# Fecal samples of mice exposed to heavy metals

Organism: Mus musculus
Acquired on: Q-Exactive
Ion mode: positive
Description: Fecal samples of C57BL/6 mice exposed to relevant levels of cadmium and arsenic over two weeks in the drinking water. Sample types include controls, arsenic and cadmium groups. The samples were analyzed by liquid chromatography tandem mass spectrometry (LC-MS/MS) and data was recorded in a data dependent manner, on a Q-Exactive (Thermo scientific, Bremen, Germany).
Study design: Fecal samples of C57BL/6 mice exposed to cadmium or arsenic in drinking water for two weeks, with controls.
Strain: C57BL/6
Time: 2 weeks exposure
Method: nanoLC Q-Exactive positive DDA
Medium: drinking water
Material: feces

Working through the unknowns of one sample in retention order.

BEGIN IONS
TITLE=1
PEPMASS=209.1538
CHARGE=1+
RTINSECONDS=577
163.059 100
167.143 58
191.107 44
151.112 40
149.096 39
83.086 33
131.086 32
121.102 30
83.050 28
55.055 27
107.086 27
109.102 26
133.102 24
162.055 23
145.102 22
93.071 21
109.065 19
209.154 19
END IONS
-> Ion C13H21O2+, likely [M+H]+ of C13H20O2; structure open. Confidence 0.70.
Candidates for C13H20O2 [M+H]+, with the chance of each: CC(=O)C=CC12OC1(C)CCCC2(C)C 0.15; hydroxy-beta-ionone, CC(=O)C=CC1=C(C)CC(O)CC1(C)C 0.05; other 0.80
Fragment ions: 55.055 = C4H7+; 83.050 = C5H7O+; 83.086 = C6H11+; 93.071 = C7H9+; 107.086 = C8H11+; 109.065 = C7H9O+; 109.102 = C8H13+; 121.102 = C9H13+; 131.086 = C10H11+; 133.102 = C10H13+; 145.102 = C11H13+; 149.096 = C10H13O+; 151.112 = C10H15O+; 167.143 = C11H19O+; 209.154 = C13H21O2+ precursor

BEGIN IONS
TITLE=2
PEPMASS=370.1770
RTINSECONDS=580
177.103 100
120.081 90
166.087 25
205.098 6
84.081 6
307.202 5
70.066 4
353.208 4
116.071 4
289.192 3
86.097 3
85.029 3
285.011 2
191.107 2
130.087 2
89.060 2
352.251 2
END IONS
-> [M+H]+ of C20H23N3O4; a weak lead is Gly-Phe-Phe, NCC(=O)NC(Cc1ccccc1)C(=O)NC(Cc1ccccc1)C(=O)O or something close to it. Confidence 0.64.
Candidates for C20H23N3O4 [M+H]+, with the chance of each: Gly-Phe-Phe, NCC(=O)NC(Cc1ccccc1)C(=O)NC(Cc1ccccc1)C(=O)O 0.64; Phe-Gly-Phe, NC(Cc1ccccc1)C(=O)NCC(=O)NC(Cc1ccccc1)C(=O)O 0.05; other 0.31
Fragment ions: 70.066 = C4H8N+; 84.081 = C5H10N+; 120.081 = C8H10N+; 166.087 = C9H12NO2+; 177.103 = C10H13N2O+; 205.098 = C11H13N2O2+

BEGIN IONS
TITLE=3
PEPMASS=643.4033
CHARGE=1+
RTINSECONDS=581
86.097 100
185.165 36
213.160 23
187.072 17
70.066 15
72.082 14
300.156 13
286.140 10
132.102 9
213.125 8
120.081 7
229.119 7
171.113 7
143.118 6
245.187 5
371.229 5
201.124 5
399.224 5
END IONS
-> Ion C30H55N6O9+, likely [M+H]+ of C30H54N6O9; structure open. Confidence 0.82.
Candidates for C30H54N6O9 [M+H]+, with the chance of each: CCC(C)C(NC(=O)C(NC(=O)C(CC(C)C)NC(=O)CNC(=O)C(N)CCC(=O)O)C(C)C)C(=O)NC(CC(C)C)C(=O)O (in silico) 0.11; CCC(C)C(NC(=O)C(N)CC(C)C)C(=O)NC(C(=O)NC(C(=O)NCC(=O)NC(CCC(=O)O)C(=O)O)C(C)C)C(C)CC (in silico) 0.03; other 0.86
Fragment ions: 70.066 = C4H8N+; 72.082 = C4H10N+; 86.097 = C5H12N+; 120.081 = C8H10N+; 132.102 = C6H14NO2+; 143.118 = C7H15N2O+; 171.113 = C8H15N2O2+; 185.165 = C10H21N2O+; 187.072 = C7H11N2O4+; 201.124 = C9H17N2O3+; 213.125 = C10H17N2O3+; 213.160 = C11H21N2O2+; 229.119 = C10H17N2O4+; 245.187 = C12H25N2O3+; 286.140 = C12H20N3O5+; 300.156 = C13H22N3O5+; 399.224 = C18H31N4O6+

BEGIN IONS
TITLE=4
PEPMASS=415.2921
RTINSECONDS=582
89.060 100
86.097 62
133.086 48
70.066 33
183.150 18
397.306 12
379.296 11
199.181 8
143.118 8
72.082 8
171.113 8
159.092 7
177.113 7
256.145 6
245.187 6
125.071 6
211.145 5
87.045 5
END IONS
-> Ion C20H39N4O5+, likely [M+H]+ of C20H38N4O5; structure open. This scan alone may not settle the call. Confidence 0.91.
Fragment ions: 70.066 = C4H8N+; 72.082 = C4H10N+; 86.097 = C5H12N+; 87.045 = C4H7O2+; 125.071 = C6H9N2O+; 143.118 = C7H15N2O+; 159.092 = C10H11N2+; 171.113 = C8H15N2O2+; 183.150 = C10H19N2O+; 199.181 = C11H23N2O+; 211.145 = C11H19N2O2+; 245.187 = C12H25N2O3+

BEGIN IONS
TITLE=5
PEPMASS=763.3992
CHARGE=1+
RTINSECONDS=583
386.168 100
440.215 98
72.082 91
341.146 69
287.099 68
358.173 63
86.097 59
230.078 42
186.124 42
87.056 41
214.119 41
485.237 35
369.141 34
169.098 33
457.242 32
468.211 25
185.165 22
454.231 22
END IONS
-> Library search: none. Formula: undetermined. By mass alone: 87.056 C3H7N2O+, 86.097 C5H12N+, 72.082 C4H10N+. Often a marker: 86.097 (leucine or isoleucine immonium); isomers are possible.

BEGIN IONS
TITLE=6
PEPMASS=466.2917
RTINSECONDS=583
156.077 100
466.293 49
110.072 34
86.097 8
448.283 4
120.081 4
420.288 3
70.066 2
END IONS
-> Ion C24H40N3O6+, likely [M+H]+ of C24H39N3O6; structure open. Confidence 0.78.
Fragment ions: 86.097 = C5H12N+; 110.072 = C5H8N3+; 120.081 = C8H10N+; 156.077 = C6H10N3O2+; 448.283 = C24H38N3O5+; 466.293 = C24H40N3O6+ precursor

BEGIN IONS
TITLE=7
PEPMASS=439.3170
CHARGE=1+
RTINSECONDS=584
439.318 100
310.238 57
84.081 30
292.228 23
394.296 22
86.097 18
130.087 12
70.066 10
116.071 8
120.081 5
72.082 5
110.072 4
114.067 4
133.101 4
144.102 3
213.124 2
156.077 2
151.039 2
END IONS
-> Ion formula probably C22H44N2NaO5+. This ion alone may not settle the call. Confidence 0.69.
Fragment ions: 70.066 = C4H8N+; 72.082 = C4H10N+; 84.081 = C5H10N+; 86.097 = C5H12N+; 116.071 = C5H10NO2+; 120.081 = C8H10N+; 130.087 = C6H12NO2+; 133.101 = C10H13+; 144.102 = C7H14NO2+; 213.124 = C10H17N2O3+; 394.296 = C21H41NNaO4+; 439.318 = C22H44N2NaO5+ precursor

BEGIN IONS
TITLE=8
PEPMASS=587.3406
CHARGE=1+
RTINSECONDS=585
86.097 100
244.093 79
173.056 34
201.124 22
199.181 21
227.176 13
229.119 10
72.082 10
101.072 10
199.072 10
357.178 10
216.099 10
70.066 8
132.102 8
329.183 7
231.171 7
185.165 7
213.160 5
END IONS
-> Ion formula probably C26H47N6O9+. Confidence 0.77.
Fragment ions: 70.066 = C4H8N+; 72.082 = C4H10N+; 86.097 = C5H12N+; 101.072 = C4H9N2O+; 132.102 = C6H14NO2+; 173.056 = C6H9N2O4+; 185.165 = C10H21N2O+; 199.072 = C8H11N2O4+; 199.181 = C11H23N2O+; 201.124 = C9H17N2O3+; 213.160 = C11H21N2O2+; 216.099 = C8H14N3O4+; 227.176 = C12H23N2O2+; 229.119 = C10H17N2O4+; 231.171 = C11H23N2O3+; 244.093 = C9H14N3O5+; 357.178 = C15H25N4O6+

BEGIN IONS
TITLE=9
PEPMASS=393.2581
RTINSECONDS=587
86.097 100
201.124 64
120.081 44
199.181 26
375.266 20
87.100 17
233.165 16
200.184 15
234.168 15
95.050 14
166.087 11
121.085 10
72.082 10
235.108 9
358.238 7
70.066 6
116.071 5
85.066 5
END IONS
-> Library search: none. Formula: undetermined. By mass alone: 120.081 C8H10N+, 116.071 C5H10NO2+, 95.050 C6H7O+, 86.097 C5H12N+, 72.082 C4H10N+, 70.066 C4H8N+. Often a marker: 120.081 (phenylalanine immonium), 86.097 (leucine or isoleucine immonium); isomers are possible.

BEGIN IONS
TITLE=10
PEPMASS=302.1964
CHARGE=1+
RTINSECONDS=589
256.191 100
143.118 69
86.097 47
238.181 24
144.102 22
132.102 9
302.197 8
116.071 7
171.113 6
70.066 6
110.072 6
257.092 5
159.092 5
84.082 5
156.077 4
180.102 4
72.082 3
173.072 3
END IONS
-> Ion C15H28NO5+, likely [M+H]+ of C15H27NO5; structure open. This scan alone may not settle the call. Confidence 0.75.
Fragment ions: 70.066 = C4H8N+; 84.082 = C5H10N+; 86.097 = C5H12N+; 116.071 = C5H10NO2+; 132.102 = C6H14NO2+; 144.102 = C7H14NO2+; 238.181 = C14H24NO2+; 256.191 = C14H26NO3+; 302.197 = C15H28NO5+ precursor

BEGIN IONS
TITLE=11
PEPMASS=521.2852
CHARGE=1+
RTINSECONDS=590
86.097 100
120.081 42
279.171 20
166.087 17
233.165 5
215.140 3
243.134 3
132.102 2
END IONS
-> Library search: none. Tentative formulas, best first: C27H41N2O8+, score 0.13. By mass alone: 120.081 C8H10N+, 86.097 C5H12N+. Often a marker: 120.081 (phenylalanine immonium), 86.097 (leucine or isoleucine immonium); isomers are possible.

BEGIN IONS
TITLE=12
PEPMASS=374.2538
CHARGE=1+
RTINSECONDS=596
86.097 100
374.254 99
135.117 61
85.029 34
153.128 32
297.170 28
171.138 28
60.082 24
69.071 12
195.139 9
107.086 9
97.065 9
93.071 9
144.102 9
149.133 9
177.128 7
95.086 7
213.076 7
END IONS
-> Ion C19H36NO6+, likely [M+H]+ of C19H35NO6; structure open. Confidence 0.89.
Fragment ions: 60.082 = C3H10N+; 69.071 = C5H9+; 85.029 = C4H5O2+; 86.097 = C5H12N+; 93.071 = C7H9+; 95.086 = C7H11+; 97.065 = C6H9O+; 107.086 = C8H11+; 135.117 = C10H15+; 144.102 = C7H14NO2+; 149.133 = C11H17+; 153.128 = C10H17O+; 171.138 = C10H19O2+; 177.128 = C12H17O+; 195.139 = C12H19O2+; 297.170 = C16H25O5+; 374.254 = C19H36NO6+ precursor

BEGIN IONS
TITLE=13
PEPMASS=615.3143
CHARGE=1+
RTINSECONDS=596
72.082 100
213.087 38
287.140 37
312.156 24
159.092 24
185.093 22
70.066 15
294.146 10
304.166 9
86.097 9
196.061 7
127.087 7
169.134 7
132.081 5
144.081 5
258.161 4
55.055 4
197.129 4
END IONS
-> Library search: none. Formula: undetermined. By mass alone: 159.092 C10H11N2+, 132.081 C9H10N+, 86.097 C5H12N+, 72.082 C4H10N+, 70.066 C4H8N+. Often a marker: 159.092 (tryptophan immonium), 70.066 (proline immonium); isomers are possible.

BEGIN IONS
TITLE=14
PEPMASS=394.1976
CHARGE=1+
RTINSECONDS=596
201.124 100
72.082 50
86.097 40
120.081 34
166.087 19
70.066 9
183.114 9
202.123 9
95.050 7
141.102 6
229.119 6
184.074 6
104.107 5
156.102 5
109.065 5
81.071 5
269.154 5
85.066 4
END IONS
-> [M+H]+ of C19H27N3O6; a weak lead is Asp-Ile-Phe, CCC(C)C(NC(=O)C(N)CC(=O)O)C(=O)NC(Cc1ccccc1)C(=O)O or something close to it. Confidence 0.52.
Candidates for C19H27N3O6 [M+H]+, with the chance of each: Asp-Ile-Phe, CCC(C)C(NC(=O)C(N)CC(=O)O)C(=O)NC(Cc1ccccc1)C(=O)O 0.42; Asp-Leu-Phe, CC(C)CC(NC(=O)C(N)CC(=O)O)C(=O)NC(Cc1ccccc1)C(=O)O 0.07; other 0.51
Fragment ions: 70.066 = C4H8N+; 72.082 = C4H10N+; 81.071 = C6H9+; 85.066 = C5H9O+; 86.097 = C5H12N+; 95.050 = C6H7O+; 104.107 = C5H14NO+; 109.065 = C7H9O+; 120.081 = C8H10N+; 141.102 = C7H13N2O+; 156.102 = C8H14NO2+; 166.087 = C9H12NO2+; 183.114 = C9H15N2O2+; 201.124 = C9H17N2O3+; 202.123 = C13H16NO+; 229.119 = C10H17N2O4+; 269.154 = C18H21O2+

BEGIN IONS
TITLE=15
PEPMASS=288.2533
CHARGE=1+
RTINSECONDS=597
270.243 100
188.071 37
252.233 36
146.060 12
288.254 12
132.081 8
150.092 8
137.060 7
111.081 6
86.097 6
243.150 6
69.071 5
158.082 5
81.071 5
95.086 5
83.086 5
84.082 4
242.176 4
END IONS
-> Ion formula probably C16H34NO3+. Confidence 0.82.
Fragment ions: 69.071 = C5H9+; 81.071 = C6H9+; 83.086 = C6H11+; 84.082 = C5H10N+; 86.097 = C5H12N+; 95.086 = C7H11+; 111.081 = C7H11O+; 252.233 = C16H30NO+; 270.243 = C16H32NO2+; 288.254 = C16H34NO3+ precursor
